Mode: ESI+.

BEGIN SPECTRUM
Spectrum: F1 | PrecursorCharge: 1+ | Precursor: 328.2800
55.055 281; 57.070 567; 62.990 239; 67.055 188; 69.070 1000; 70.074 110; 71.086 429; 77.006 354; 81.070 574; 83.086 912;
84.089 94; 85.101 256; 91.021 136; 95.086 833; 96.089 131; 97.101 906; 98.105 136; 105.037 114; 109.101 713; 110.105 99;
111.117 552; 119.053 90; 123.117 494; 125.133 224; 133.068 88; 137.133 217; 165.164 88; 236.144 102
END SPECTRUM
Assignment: By mass alone: 165.164 C12H21+, 137.133 C10H17+, 125.133 C9H17+, 123.117 C9H15+, 111.117 C8H15+, 109.101 C8H13+, 97.101 C7H13+, 95.086 C7H11+, 85.101 C6H13+, 83.086 C6H11+, 81.070 C6H9+, 71.086 C5H11+, 69.070 C5H9+, 67.055 C5H7+, 57.070 C4H9+, 55.055 C4H7+. Formula: undetermined. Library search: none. Retention 327 s.

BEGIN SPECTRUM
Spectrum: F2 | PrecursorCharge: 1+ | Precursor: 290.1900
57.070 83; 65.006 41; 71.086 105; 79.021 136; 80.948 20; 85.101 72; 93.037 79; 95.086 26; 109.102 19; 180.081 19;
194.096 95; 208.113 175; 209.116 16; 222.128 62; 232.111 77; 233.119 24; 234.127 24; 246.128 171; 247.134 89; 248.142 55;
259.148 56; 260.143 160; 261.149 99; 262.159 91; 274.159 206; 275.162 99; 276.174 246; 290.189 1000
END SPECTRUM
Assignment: Losses from the precursor: C2H4 to 262.159, CH5N to 259.148, C5H8 to 222.128. By mass alone: 109.102 C8H13+, 95.086 C7H11+, 85.101 C6H13+, 71.086 C5H11+, 57.070 C4H9+. Formula: undetermined. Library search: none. Retention 325 s.

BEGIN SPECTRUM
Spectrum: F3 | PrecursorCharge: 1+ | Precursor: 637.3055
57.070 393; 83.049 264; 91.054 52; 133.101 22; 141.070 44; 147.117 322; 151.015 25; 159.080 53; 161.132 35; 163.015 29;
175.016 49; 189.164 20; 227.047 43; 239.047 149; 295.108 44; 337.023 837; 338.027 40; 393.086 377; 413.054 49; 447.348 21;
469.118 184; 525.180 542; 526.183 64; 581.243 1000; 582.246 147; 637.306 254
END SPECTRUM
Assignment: Tentative composition C33H51O8P2+. Retention 327 s.
Chance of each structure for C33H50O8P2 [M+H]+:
CC(C)(C)c1ccc(OP2(=O)OCC3(CO2)COP(=O)(Oc2ccc(C(C)(C)C)cc2C(C)(C)C)OC3)c(C(C)(C)C)c1 0.49
none of these 0.51
Peak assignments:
m/z 57.070 C4H9+
m/z 83.049 C5H7O+
m/z 91.054 C7H7+
m/z 141.070 C11H9+
m/z 147.117 C11H15+
m/z 159.080 C11H11O+
m/z 175.016 C6H8O4P+
m/z 227.047 C10H12O4P+
m/z 239.047 C11H12O4P+
m/z 295.108 C8H25O7P2+
m/z 337.023 C11H15O8P2+
m/z 393.086 C15H23O8P2+
m/z 413.054 C17H19O8P2+
m/z 469.118 C21H27O8P2+ (loss of C12H24)
m/z 525.180 C25H35O8P2+ (loss of C8H16)
m/z 581.243 C29H43O8P2+ (loss of C4H8)
m/z 637.306 C33H51O8P2+ precursor

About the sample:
Source given for the study: environmental samples
Acquired on: Q Exactive
Preparation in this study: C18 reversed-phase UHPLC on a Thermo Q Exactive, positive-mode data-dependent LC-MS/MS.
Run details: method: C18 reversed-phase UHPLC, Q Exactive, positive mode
Project: EMP 500 Metabolomics
Accession: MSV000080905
